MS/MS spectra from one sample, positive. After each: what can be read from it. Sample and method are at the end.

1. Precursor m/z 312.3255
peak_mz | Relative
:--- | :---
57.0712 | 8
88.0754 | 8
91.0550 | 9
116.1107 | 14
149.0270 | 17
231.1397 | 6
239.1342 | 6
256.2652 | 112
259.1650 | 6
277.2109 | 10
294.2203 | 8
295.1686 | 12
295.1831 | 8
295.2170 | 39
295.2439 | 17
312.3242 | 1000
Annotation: Ion formula C20H42NO+; adduct and structure open. This scan alone may not settle the call. tR 3.8 min.

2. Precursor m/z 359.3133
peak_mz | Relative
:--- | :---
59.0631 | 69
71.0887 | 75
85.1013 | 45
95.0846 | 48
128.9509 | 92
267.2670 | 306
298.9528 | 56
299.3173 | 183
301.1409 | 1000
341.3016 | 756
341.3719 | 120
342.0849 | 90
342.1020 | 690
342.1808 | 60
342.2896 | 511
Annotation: Ion formula C21H43O4+; adduct and structure open. tR 3.8 min.

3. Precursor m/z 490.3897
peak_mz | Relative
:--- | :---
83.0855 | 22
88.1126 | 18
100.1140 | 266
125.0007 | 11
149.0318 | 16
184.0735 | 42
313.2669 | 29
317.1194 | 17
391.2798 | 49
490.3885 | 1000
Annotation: Ion formula C30H52NO4+; adduct and structure open. This scan alone may not settle the call. tR 3.8 min.

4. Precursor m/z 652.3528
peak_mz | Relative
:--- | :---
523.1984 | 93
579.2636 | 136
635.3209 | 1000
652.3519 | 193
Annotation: Ion formula probably C34H56NO7P2+. tR 3.8 min.

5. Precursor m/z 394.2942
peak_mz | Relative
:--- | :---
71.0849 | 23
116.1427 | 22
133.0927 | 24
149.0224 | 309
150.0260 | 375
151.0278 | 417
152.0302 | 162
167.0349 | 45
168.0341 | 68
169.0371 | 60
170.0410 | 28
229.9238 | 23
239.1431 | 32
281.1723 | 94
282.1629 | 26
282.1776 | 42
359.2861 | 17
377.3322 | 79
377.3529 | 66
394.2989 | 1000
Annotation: Fragments with one fitting formula: 116.1427 C7H18N+, 71.0849 C5H11+. tR 3.8 min.

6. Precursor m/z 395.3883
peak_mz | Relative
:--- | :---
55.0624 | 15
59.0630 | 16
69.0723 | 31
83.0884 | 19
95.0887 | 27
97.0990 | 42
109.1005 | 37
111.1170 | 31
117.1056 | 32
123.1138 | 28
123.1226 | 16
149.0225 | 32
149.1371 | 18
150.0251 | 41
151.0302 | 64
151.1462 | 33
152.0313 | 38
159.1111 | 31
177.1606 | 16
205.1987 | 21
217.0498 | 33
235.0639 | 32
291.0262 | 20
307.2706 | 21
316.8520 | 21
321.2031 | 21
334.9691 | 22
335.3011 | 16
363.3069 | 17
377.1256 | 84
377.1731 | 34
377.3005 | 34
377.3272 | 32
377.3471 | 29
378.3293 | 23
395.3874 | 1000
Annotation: Ion formula probably C26H51O2+. This scan alone may not settle the call. tR 3.8 min.

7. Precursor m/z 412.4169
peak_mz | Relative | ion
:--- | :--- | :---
395.3872 | 1000 | C26H51O2+
412.4155 | 245 | C26H54NO2+ (precursor)
Annotation: C26H54NO2+; most likely C26H50O2 as [M+NH4]+. No structure assigned. Class: Fatty Acyls. tR 3.8 min.

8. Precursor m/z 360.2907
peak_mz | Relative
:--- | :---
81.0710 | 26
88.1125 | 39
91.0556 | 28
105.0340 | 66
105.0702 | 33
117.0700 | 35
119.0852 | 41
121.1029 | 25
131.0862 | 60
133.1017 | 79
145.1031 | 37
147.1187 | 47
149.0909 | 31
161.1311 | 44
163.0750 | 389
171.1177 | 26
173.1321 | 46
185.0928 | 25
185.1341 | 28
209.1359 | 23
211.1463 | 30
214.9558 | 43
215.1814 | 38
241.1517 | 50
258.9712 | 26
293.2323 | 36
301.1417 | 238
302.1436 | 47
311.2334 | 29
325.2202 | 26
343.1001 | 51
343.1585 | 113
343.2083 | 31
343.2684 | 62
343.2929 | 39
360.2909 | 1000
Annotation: Ion formula probably C23H38NO2+. The call may need more than this one scan. tR 3.9 min.

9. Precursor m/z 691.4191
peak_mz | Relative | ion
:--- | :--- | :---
301.1397 | 321 | C16H22NaO4+
413.2641 | 1000 | C24H38NaO4+
691.4130 | 434 | C40H60NaO8+ (precursor)
Annotation: Ion formula probably C40H60NaO8+. This scan alone may not settle the call. tR 4.0 min.

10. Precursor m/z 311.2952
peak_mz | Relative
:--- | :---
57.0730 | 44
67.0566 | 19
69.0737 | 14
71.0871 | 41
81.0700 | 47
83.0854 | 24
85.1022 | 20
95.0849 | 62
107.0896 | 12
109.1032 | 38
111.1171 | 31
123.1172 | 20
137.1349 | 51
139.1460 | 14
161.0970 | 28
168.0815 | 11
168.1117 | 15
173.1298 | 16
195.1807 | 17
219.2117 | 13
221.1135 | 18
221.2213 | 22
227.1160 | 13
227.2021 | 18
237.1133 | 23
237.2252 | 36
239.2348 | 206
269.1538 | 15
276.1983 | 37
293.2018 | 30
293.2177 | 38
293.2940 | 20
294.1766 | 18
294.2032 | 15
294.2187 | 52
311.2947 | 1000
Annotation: Ion formula C20H39O2+; adduct and structure open. This scan alone may not settle the call. tR 4.0 min.

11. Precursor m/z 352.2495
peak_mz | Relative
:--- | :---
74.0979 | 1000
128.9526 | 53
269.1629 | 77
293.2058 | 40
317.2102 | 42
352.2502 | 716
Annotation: Ion formula probably C20H34NO4+. This scan alone may not settle the call. tR 4.0 min.

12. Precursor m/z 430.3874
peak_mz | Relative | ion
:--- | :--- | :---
156.1368 | 11 | 
174.1485 | 42 | C9H20NO2+
239.2331 | 11 | 
297.2777 | 196 | C19H37O2+
384.3330 | 11 | 
413.3569 | 19 | 
413.3944 | 11 | 
430.3868 | 1000 | C25H52NO4+ (precursor)
Annotation: Ion formula C25H52NO4+; adduct and structure open. Class: Fatty Acyls. This scan alone may not settle the call. tR 4.0 min.

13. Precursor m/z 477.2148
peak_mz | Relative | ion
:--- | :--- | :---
117.0099 | 53 | 
165.0311 | 108 | C5H10O4P+
183.0410 | 212 | 
229.0024 | 485 | C5H11O6P2+
379.1053 | 130 | C15H25O7P2+
417.1574 | 154 | C19H31O6P2+
435.1693 | 1000 | C19H33O7P2+
477.2147 | 688 | C22H39O7P2+ (precursor)
Annotation: Ion formula probably C22H39O7P2+. Class: Benzene and substituted derivatives. tR 4.0 min.

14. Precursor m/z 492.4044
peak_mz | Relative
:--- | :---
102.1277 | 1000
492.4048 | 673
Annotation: Ion formula probably C30H54NO4+. tR 4.0 min.

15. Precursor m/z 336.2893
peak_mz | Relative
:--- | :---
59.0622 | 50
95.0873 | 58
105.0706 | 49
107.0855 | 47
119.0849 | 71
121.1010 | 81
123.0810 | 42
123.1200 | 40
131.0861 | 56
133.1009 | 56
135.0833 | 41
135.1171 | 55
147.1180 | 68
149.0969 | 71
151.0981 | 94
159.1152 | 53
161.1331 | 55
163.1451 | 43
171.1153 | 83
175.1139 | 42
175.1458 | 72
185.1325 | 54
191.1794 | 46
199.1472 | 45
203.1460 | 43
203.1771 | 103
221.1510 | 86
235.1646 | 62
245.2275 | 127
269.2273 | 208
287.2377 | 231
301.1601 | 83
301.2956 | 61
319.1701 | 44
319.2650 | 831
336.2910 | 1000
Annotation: Ion formula probably C21H38NO2+. The call may need more than this one scan. tR 4.0 min.

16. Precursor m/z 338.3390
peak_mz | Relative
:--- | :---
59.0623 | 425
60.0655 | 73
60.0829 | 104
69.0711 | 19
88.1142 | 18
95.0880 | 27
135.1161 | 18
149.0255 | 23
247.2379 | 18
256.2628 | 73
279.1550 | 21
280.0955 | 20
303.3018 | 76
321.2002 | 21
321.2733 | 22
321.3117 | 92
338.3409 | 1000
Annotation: Ion formula C22H44NO+; adduct and structure open. This scan alone may not settle the call. tR 4.1 min.

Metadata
Organism or sample type: Mus musculus
Study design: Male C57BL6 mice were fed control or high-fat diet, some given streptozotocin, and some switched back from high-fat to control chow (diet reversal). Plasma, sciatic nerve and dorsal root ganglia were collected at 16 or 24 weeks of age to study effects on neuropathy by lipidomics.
Treatment: high-fat diet plus streptozotocin, diet reversed to control
Time: 24 weeks of age
Material: sciatic nerve
Strain: C57BL/6
Dataset: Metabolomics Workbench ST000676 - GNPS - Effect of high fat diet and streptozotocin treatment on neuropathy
